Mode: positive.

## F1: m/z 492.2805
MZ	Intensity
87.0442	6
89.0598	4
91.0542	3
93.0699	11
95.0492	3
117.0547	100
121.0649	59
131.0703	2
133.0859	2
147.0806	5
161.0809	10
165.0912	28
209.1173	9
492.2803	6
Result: [M+NH4]+ of C23H38O10; best candidate, uncertain: COC(=O)COCCOCCOCCOCCOCCOCCOCCOc1ccccc1. Likely class: Phenol ethers. Estimated probability 0.64. It comes off at 8.0 min.
Structure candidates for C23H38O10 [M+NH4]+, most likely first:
64% COC(=O)COCCOCCOCCOCCOCCOCCOCCOc1ccccc1
4% O=C(O)CCOCCOCCOCCOCCOCCOCCOCCOc1ccccc1
32% none of these
Assigned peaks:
m/z 87.0442 C4H7O2+
m/z 89.0598 C4H9O2+
m/z 93.0699 C7H9+
m/z 117.0547 C5H9O3+
m/z 121.0649 C8H9O+
m/z 147.0806 C10H11O+
m/z 161.0809 C7H13O4+
m/z 165.0912 C10H13O2+
m/z 209.1173 C12H17O3+
m/z 492.2803 C23H42NO10+ (precursor)

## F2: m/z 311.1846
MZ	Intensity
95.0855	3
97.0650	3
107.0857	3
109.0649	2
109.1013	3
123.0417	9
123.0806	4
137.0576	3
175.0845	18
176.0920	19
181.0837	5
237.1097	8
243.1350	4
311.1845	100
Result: Low-mass fragments fit 109.1013 C8H13+, 109.0649 C7H9O+, 107.0857 C8H11+, 97.0650 C6H9O+, 95.0855 C7H11+. It comes off at 7.8 min.

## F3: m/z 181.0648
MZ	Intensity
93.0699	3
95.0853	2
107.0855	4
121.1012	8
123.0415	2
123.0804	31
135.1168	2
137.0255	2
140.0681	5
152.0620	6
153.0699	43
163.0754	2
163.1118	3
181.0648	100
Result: Tentative composition C13H9O+. Estimated probability 0.64. It comes off at 8.0 min.
Assigned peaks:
m/z 152.0620 C12H8+•
m/z 153.0699 C12H9+
m/z 181.0648 C13H9O+ (precursor)

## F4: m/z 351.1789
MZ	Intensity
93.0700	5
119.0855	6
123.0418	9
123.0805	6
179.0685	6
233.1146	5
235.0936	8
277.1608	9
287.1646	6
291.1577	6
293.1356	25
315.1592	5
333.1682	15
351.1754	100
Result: Losses from the precursor: H2O to 333.1682, C2H4O2 to 291.1577. Low-mass fragments fit 119.0855 C9H11+, 93.0700 C7H9+. It comes off at 8.1 min.

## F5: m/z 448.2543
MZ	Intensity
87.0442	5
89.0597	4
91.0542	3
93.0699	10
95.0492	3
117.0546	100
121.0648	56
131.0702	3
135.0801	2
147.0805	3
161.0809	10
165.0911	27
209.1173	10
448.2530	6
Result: Likely COC(=O)COCCOCCOCCOCCOCCOCCOc1ccccc1 (C21H34O9, [M+NH4]+). Likely class: Phenol ethers. Estimated probability 0.72. It comes off at 8.0 min.
Structure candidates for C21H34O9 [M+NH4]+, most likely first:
72% COC(=O)COCCOCCOCCOCCOCCOCCOc1ccccc1
28% none of these
Assigned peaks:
m/z 87.0442 C4H7O2+
m/z 93.0699 C7H9+
m/z 117.0546 C5H9O3+ (piece *CCOCC(=O)OC)
m/z 121.0648 C8H9O+ (piece *CCOc1ccccc1)
m/z 161.0809 C7H13O4+ (piece *CCOCCOCC(=O)OC)
m/z 165.0911 C10H13O2+ (piece *CCOCCOc1ccccc1)
m/z 209.1173 C12H17O3+ (piece *CCOCCOCCOc1ccccc1)
m/z 448.2530 C21H38NO9+ (precursor)

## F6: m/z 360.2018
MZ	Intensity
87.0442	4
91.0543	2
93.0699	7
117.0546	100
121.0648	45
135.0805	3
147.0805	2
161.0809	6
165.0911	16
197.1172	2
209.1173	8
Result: Likely COC(=O)COCCOCCOCCOCCOc1ccccc1 (C17H26O7, [M+NH4]+). Likely class: Phenol ethers. Estimated probability 0.72. It comes off at 7.8 min.
Structure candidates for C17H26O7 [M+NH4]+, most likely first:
72% COC(=O)COCCOCCOCCOCCOc1ccccc1
28% none of these
Assigned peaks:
m/z 93.0699 C7H9+
m/z 117.0546 C5H9O3+ (piece *CCOCC(=O)OC)
m/z 121.0648 C8H9O+ (piece *CCOc1ccccc1)
m/z 161.0809 C7H13O4+ (piece *CCOCCOCC(=O)OC)
m/z 165.0911 C10H13O2+ (piece *CCOCCOc1ccccc1)
m/z 209.1173 C12H17O3+ (piece *CCOCCOCCOc1ccccc1)

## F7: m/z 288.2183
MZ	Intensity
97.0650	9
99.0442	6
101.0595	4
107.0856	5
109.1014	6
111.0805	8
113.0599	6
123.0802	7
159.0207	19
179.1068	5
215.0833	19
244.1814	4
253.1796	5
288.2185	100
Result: Tentative composition C15H30NO4+. This scan alone may not settle the call. Estimated probability 0.53. It comes off at 8.2 min.
Assigned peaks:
m/z 97.0650 C6H9O+
m/z 99.0442 C5H7O2+
m/z 101.0595 C5H9O2+
m/z 107.0856 C8H11+
m/z 109.1014 C8H13+
m/z 111.0805 C7H11O+
m/z 113.0599 C6H9O2+
m/z 253.1796 C15H25O3+
m/z 288.2185 C15H30NO4+ (precursor)

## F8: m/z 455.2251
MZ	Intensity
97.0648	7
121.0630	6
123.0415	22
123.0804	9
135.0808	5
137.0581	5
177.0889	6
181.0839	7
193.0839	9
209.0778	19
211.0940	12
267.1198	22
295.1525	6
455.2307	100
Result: Low-mass fragments fit 135.0808 C9H11O+, 97.0648 C6H9O+. Candidate ion formulas, none certain: C21H36NaO9+ (score 0.12, explains 96%). It comes off at 7.9 min.

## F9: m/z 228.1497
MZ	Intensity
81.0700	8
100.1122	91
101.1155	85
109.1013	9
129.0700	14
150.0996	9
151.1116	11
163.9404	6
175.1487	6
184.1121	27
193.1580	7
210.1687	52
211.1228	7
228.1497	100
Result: The ion is C14H18N3+. This scan alone may not settle the call. It comes off at 7.9 min.

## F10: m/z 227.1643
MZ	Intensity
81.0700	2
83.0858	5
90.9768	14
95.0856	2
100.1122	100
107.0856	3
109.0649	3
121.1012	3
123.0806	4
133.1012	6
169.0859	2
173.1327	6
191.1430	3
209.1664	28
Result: C13H23O3+; most likely C13H22O3 as [M+H]+. No structure assigned. Much of the strong signal is not assigned to this ion. It comes off at 8.2 min.

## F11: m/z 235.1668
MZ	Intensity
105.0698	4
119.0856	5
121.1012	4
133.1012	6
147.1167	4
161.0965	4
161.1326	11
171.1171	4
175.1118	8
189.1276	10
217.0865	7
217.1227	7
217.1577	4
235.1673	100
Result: Low-mass fragments fit 161.1326 C12H17+. It comes off at 8.0 min.

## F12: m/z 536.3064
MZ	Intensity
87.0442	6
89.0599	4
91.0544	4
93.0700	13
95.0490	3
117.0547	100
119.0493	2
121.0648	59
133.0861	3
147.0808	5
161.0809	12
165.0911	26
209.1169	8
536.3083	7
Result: [M+NH4]+ of C25H42O11; best candidate, uncertain: COC(=O)COCCOCCOCCOCCOCCOCCOCCOCCOc1ccccc1. Likely class: Phenol ethers. Estimated probability 0.57. It comes off at 8.1 min.
Structure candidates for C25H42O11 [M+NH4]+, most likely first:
57% COC(=O)COCCOCCOCCOCCOCCOCCOCCOCCOc1ccccc1
8% O=C(O)CCOCCOCCOCCOCCOCCOCCOCCOCCOc1ccccc1
35% none of these
Assigned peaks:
m/z 87.0442 C4H7O2+
m/z 93.0700 C7H9+
m/z 117.0547 C5H9O3+
m/z 121.0648 C8H9O+
m/z 147.0808 C10H11O+
m/z 161.0809 C7H13O4+
m/z 165.0911 C10H13O2+
m/z 209.1169 C12H17O3+
m/z 536.3083 C25H46NO11+ (precursor)

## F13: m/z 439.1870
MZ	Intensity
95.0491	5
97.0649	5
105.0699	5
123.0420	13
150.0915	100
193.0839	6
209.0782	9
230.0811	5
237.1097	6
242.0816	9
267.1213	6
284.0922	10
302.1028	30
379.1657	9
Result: Tentative composition C24H27N2O6+. Estimated probability 0.75. It comes off at 7.7 min.
Assigned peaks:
m/z 95.0491 C6H7O+
m/z 97.0649 C6H9O+
m/z 105.0699 C8H9+
m/z 150.0915 C9H12NO+
m/z 230.0811 C13H12NO3+
m/z 242.0816 C14H12NO3+
m/z 284.0922 C16H14NO4+
m/z 302.1028 C16H16NO5+
m/z 379.1657 C22H23N2O4+

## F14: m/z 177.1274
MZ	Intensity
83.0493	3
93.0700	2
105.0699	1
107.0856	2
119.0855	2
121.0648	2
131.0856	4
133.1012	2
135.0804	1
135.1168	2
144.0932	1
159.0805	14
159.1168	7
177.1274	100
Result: The ion is C12H17O+. Estimated probability 1.00. It comes off at 7.9 min.
Assigned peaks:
m/z 83.0493 C5H7O+
m/z 93.0700 C7H9+
m/z 105.0699 C8H9+
m/z 107.0856 C8H11+
m/z 119.0855 C9H11+
m/z 121.0648 C8H9O+
m/z 131.0856 C10H11+
m/z 133.1012 C10H13+
m/z 135.0804 C9H11O+
m/z 135.1168 C10H15+
m/z 159.1168 C12H15+
m/z 177.1274 C12H17O+ (precursor)

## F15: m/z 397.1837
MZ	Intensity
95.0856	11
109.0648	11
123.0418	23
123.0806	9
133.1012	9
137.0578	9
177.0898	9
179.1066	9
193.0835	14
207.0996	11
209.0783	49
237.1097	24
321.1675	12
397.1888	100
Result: Low-mass fragments fit 133.1012 C10H13+, 109.0648 C7H9O+, 95.0856 C7H11+. Candidate ion formulas, none certain: C18H30NaO8+ (score 0.20, explains 96%). It comes off at 7.7 min.

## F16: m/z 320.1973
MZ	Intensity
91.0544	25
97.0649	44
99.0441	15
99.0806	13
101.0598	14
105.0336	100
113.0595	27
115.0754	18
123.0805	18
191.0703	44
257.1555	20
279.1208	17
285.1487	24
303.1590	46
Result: Low-mass fragments fit 115.0754 C6H11O2+, 113.0595 C6H9O2+, 101.0598 C5H9O2+, 99.0806 C6H11O+, 99.0441 C5H7O2+, 97.0649 C6H9O+, 91.0544 C7H7+. Possible markers: 91.0544 (benzyl or tropylium). Candidate ion formulas, none certain: C17H26N3O3+ (score 0.35, explains 78%). It comes off at 8.2 min.

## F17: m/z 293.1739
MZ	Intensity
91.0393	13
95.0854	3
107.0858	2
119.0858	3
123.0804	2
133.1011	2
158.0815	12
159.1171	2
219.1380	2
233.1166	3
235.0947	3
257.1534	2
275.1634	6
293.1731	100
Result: Losses from the precursor: H2O to 275.1634, 2 H2O to 257.1534. Low-mass fragments fit 159.1171 C12H15+, 133.1011 C10H13+, 119.0858 C9H11+, 107.0858 C8H11+, 95.0854 C7H11+, 91.0393 C3H7O3+. It comes off at 7.9 min.

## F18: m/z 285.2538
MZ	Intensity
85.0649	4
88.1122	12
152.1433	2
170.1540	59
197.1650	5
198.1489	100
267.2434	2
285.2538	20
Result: [M+H]+ of C16H32N2O2; best candidate, uncertain: N,N'-dipentylhexanediamide, CCCCCNC(=O)CCCCC(=O)NCCCCC. Likely class: Fatty Acyls. Estimated probability 0.59. It comes off at 8.2 min.
Structure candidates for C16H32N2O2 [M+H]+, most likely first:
59% N,N'-dipentylhexanediamide, CCCCCNC(=O)CCCCC(=O)NCCCCC
6% N,N'-bis(3-methylbutyl)hexanediamide, CC(C)CCNC(=O)CCCCC(=O)NCCC(C)C
35% none of these
Assigned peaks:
m/z 88.1122 C5H14N+
m/z 170.1540 C10H20NO+
m/z 197.1650 C11H21N2O+
m/z 198.1489 C11H20NO2+
m/z 285.2538 C16H33N2O2+ (precursor)

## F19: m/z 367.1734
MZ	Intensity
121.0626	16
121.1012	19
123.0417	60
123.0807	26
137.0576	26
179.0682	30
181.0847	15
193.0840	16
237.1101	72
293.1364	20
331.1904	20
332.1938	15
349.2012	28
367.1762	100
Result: Low-mass fragments fit 121.1012 C9H13+. It comes off at 8.0 min.

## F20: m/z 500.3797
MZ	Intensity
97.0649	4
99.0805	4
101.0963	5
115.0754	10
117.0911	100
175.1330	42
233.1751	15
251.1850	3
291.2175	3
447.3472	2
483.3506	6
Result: Likely PPG (8), CC(O)COC(C)COC(C)COC(C)COC(C)COC(C)COC(C)COC(C)CO (C24H50O9, [M+NH4]+). Likely class: Organooxygen compounds. Estimated probability 0.77. It comes off at 7.8 min.
Structure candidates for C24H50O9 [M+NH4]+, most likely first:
77% PPG (8), CC(O)COC(C)COC(C)COC(C)COC(C)COC(C)COC(C)COC(C)CO
5% OCCCOCCCOCCCOCCCOCCCOCCCOCCCOCCCO
4% CC(O)COC(C)COC(C)COC(C)COCC(C)OCC(C)OCC(C)OCC(C)O
14% none of these
Assigned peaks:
m/z 99.0805 C6H11O+
m/z 101.0963 C6H13O+
m/z 115.0754 C6H11O2+
m/z 117.0911 C6H13O2+
m/z 175.1330 C9H19O3+
m/z 233.1751 C12H25O4+

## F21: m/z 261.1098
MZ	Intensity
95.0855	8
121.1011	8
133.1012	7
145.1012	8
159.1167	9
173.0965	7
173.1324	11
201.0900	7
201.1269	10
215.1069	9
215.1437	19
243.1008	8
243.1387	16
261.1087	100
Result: C13H18NaO4+; most likely C13H18O4 as [M+Na]+. No structure assigned. Estimated probability 0.87. It comes off at 8.0 min.
Assigned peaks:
m/z 95.0855 C7H11+
m/z 121.1011 C9H13+
m/z 133.1012 C10H13+
m/z 145.1012 C11H13+
m/z 159.1167 C12H15+
m/z 173.0965 C12H13O+
m/z 261.1087 C13H18NaO4+ (precursor)

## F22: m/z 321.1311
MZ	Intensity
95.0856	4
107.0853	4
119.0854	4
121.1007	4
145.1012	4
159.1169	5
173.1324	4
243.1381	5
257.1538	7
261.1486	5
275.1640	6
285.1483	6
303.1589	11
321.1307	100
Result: Tentative composition C15H22NaO6+. Estimated probability 0.54. It comes off at 7.8 min.
Assigned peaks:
m/z 95.0856 C7H11+
m/z 107.0853 C8H11+
m/z 119.0854 C9H11+
m/z 121.1007 C9H13+
m/z 145.1012 C11H13+
m/z 159.1169 C12H15+
m/z 173.1324 C13H17+
m/z 321.1307 C15H22NaO6+ (precursor)

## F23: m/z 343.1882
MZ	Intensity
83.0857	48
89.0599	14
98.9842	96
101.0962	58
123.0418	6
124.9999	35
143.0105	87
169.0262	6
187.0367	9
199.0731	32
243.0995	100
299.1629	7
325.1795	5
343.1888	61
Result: [M+H]+ of C14H31O7P; best candidate, uncertain: bis(2-butoxyethyl) 2-hydroxyethyl phosphate, CCCCOCCOP(=O)(OCCO)OCCOCCCC. Likely class: Organic phosphoric acids and derivatives. Estimated probability 0.63. It comes off at 8.2 min.
Structure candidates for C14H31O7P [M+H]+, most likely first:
63% bis(2-butoxyethyl) 2-hydroxyethyl phosphate, CCCCOCCOP(=O)(OCCO)OCCOCCCC
5% CCCCOCCOCCOP(=O)(O)OCCOCCCC (in silico)
32% none of these
Assigned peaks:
m/z 83.0857 C6H11+
m/z 89.0599 C4H9O2+
m/z 98.9842 H4O4P+
m/z 101.0962 C6H13O+
m/z 124.9999 C2H6O4P+
m/z 143.0105 C2H8O5P+
m/z 169.0262 C4H10O5P+
m/z 187.0367 C4H12O6P+
m/z 199.0731 C6H16O5P+
m/z 243.0995 C8H20O6P+
m/z 299.1629 C12H28O6P+
m/z 343.1888 C14H32O7P+ (precursor)

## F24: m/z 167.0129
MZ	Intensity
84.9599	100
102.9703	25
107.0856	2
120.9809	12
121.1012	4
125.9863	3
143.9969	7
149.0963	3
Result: Likely inorganic or metal-containing ion. Estimated probability 0.80. It comes off at 7.8 min.

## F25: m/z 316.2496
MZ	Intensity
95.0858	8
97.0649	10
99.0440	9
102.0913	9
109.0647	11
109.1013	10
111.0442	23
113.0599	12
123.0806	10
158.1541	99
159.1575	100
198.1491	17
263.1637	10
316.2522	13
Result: Low-mass fragments fit 158.1541 C9H20NO+, 113.0599 C6H9O2+, 111.0442 C6H7O2+, 109.1013 C8H13+, 109.0647 C7H9O+, 102.0913 C5H12NO+, 99.0440 C5H7O2+, 97.0649 C6H9O+, 95.0858 C7H11+. It comes off at 8.1 min.

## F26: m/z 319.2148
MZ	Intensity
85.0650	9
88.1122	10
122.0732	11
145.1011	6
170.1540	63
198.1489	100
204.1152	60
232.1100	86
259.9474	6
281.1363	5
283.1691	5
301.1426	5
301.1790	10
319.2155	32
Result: Low-mass fragments fit 170.1540 C10H20NO+, 145.1011 C11H13+, 88.1122 C5H14N+, 85.0650 C5H9O+. It comes off at 8.1 min.

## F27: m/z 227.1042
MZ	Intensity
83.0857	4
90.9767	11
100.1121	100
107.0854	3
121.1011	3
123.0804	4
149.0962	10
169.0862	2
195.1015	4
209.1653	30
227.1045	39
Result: The ion is C13H16NaO2+. Another ion of the same compound would help confirm this. Much of the strong signal is not assigned to this ion. It comes off at 7.9 min.

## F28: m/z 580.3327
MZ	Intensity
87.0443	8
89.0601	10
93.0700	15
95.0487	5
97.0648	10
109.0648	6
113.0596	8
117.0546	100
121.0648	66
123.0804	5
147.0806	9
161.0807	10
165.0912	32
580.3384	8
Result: [M+NH4]+ of C27H46O12; best candidate, uncertain: COC(=O)COCCOCCOCCOCCOCCOCCOCCOCCOCCOc1ccccc1. Likely class: Phenol ethers. Estimated probability 0.55. It comes off at 8.1 min.
Structure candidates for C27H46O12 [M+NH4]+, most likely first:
55% COC(=O)COCCOCCOCCOCCOCCOCCOCCOCCOCCOc1ccccc1
6% O=C(O)CCOCCOCCOCCOCCOCCOCCOCCOCCOCCOc1ccccc1
39% none of these
Assigned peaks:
m/z 87.0443 C4H7O2+
m/z 89.0601 C4H9O2+
m/z 93.0700 C7H9+
m/z 95.0487 C6H7O+
m/z 97.0648 C6H9O+
m/z 109.0648 C7H9O+
m/z 113.0596 C6H9O2+
m/z 117.0546 C5H9O3+
m/z 121.0648 C8H9O+
m/z 147.0806 C10H11O+
m/z 161.0807 C7H13O4+
m/z 165.0912 C10H13O2+
m/z 580.3384 C27H50NO12+ (precursor)

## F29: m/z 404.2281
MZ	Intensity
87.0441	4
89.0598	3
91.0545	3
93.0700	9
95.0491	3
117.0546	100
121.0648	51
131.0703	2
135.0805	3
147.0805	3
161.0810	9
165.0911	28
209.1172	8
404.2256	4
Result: [M+NH4]+ of C19H30O8; best candidate, uncertain: COC(=O)COCCOCCOCCOCCOCCOc1ccccc1. Likely class: Phenol ethers. Estimated probability 0.69. It comes off at 7.9 min.
Structure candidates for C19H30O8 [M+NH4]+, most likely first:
69% COC(=O)COCCOCCOCCOCCOCCOc1ccccc1
31% none of these
Assigned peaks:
m/z 93.0700 C7H9+
m/z 117.0546 C5H9O3+
m/z 121.0648 C8H9O+
m/z 161.0810 C7H13O4+
m/z 165.0911 C10H13O2+
m/z 209.1172 C12H17O3+
m/z 404.2256 C19H34NO8+ (precursor)

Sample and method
Source given for the study: environmental samples
Instrument: Q Exactive
Run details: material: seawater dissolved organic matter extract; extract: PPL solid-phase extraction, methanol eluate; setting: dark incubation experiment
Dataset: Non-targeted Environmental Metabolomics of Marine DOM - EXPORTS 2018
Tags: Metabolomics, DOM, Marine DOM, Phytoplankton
